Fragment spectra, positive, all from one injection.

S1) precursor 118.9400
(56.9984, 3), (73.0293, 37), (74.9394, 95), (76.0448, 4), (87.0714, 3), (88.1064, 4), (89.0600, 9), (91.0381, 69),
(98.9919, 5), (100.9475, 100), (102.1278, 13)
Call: Reads as inorganic or metal-containing ion. This scan alone may not settle the call. (p = 0.78). Retention time: 5.6 min.

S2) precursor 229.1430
(101.1045, 3), (111.1033, 6), (129.0919, 34) "C7H13O2+", (141.0915, 4) "C8H13O2+ (C4H8O2 lost)", (142.1147, 5), (147.0573, 39), (183.0645, 2), (193.0639, 11),
(197.0380, 2), (201.0090, 2), (211.1336, 100) "C12H19O3+ (H2O lost)"
Call: Ion formula probably C12H21O4+. This scan alone may not settle the call. (p = 0.82). Retention time: 5.6 min.

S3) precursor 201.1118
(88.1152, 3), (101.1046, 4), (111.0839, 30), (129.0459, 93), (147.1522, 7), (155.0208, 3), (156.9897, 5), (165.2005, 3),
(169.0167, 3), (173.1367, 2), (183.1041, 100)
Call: Ion formula probably C10H17O4+. This scan alone may not settle the call. Much of the strong signal is not assigned to this ion. Retention time: 5.6 min.

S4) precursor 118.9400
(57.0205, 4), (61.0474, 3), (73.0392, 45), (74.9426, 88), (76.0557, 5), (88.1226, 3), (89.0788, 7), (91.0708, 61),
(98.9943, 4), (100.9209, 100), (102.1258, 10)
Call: Reads as inorganic or metal-containing ion. This scan alone may not settle the call. (p = 0.78). Retention time: 5.6 min.

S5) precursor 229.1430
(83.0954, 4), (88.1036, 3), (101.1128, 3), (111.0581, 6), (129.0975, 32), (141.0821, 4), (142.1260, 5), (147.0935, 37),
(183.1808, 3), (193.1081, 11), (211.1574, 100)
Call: Ion formula probably C12H21O4+. This scan alone may not settle the call. Much of the strong signal is not assigned to this ion. Retention time: 5.6 min.

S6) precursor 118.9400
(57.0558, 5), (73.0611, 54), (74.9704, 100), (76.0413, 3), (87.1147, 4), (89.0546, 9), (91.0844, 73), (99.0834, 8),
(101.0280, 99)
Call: Reads as inorganic or metal-containing ion. This scan alone may not settle the call. (p = 0.78). Retention time: 5.6 min.

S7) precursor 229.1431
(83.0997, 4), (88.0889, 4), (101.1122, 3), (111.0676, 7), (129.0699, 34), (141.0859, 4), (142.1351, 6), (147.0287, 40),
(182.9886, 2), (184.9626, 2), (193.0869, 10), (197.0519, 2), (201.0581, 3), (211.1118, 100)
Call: Ion formula probably C12H21O4+. This scan alone may not settle the call. Much of the strong signal is not assigned to this ion. Retention time: 5.6 min.

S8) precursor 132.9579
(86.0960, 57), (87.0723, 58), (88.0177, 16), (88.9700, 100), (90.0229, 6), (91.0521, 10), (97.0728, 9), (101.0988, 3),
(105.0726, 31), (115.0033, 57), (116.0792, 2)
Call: Reads as inorganic or metal-containing ion. This scan alone may not settle the call. (p = 0.78). Retention time: 5.6 min.

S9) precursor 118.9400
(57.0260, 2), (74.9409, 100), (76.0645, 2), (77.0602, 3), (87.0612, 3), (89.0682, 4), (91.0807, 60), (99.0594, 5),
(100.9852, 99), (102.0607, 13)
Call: Reads as inorganic or metal-containing ion. This scan alone may not settle the call. (p = 0.78). Retention time: 5.6 min.

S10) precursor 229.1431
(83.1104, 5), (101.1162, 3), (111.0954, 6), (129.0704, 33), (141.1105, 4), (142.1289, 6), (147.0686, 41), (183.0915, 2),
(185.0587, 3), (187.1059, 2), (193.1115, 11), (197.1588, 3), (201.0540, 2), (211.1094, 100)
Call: Ion formula probably C12H21O4+. This scan alone may not settle the call. Much of the strong signal is not assigned to this ion. Retention time: 5.6 min.

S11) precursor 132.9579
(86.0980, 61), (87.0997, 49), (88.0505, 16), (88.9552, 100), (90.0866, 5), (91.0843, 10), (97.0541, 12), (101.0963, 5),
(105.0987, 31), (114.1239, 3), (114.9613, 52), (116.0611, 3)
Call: Reads as inorganic or metal-containing ion. This scan alone may not settle the call. (p = 0.78). Retention time: 5.6 min.

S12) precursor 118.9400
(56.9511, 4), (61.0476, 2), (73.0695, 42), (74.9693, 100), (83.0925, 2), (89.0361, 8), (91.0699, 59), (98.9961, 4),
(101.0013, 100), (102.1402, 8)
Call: Reads as inorganic or metal-containing ion. This scan alone may not settle the call. (p = 0.78). Retention time: 5.6 min.

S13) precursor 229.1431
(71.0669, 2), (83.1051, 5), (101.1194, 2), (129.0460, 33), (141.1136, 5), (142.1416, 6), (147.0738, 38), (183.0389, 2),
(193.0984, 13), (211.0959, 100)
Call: Ion formula probably C12H21O4+. This scan alone may not settle the call. Much of the strong signal is not assigned to this ion. Retention time: 5.7 min.

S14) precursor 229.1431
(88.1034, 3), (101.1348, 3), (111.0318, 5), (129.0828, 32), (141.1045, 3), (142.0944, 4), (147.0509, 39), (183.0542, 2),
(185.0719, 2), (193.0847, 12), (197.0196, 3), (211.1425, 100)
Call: Ion formula probably C12H21O4+. This scan alone may not settle the call. Much of the strong signal is not assigned to this ion. Retention time: 5.7 min.

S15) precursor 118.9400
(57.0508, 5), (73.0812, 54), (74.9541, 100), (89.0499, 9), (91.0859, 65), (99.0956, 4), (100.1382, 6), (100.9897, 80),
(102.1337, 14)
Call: Reads as inorganic or metal-containing ion. This scan alone may not settle the call. (p = 0.78). Retention time: 5.7 min.

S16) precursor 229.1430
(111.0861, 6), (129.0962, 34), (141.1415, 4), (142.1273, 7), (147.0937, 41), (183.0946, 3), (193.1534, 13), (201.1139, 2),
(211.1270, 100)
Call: Ion formula probably C12H21O4+. This scan alone may not settle the call. Much of the strong signal is not assigned to this ion. Retention time: 5.7 min.

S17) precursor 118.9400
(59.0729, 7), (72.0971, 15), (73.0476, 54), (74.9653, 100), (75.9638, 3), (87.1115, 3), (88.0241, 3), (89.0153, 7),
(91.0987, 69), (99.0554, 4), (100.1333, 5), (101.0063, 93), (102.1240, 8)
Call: Reads as inorganic or metal-containing ion. This scan alone may not settle the call. (p = 0.78). Retention time: 5.7 min.

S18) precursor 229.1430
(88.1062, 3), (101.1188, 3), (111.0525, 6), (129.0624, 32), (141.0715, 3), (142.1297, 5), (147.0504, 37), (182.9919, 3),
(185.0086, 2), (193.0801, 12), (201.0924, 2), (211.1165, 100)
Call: Ion formula probably C12H21O4+. This scan alone may not settle the call. Much of the strong signal is not assigned to this ion. Retention time: 5.7 min.

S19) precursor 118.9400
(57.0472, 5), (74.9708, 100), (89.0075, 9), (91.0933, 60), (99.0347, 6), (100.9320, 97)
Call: Reads as inorganic or metal-containing ion. (p = 0.80). Retention time: 5.7 min.

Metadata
Source: Homo sapiens
Instrument: LTQ Orbitrap Velos (Thermo Scientific)
Study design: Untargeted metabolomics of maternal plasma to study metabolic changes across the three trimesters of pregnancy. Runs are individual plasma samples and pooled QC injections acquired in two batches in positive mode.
Run details: material: maternal plasma
Data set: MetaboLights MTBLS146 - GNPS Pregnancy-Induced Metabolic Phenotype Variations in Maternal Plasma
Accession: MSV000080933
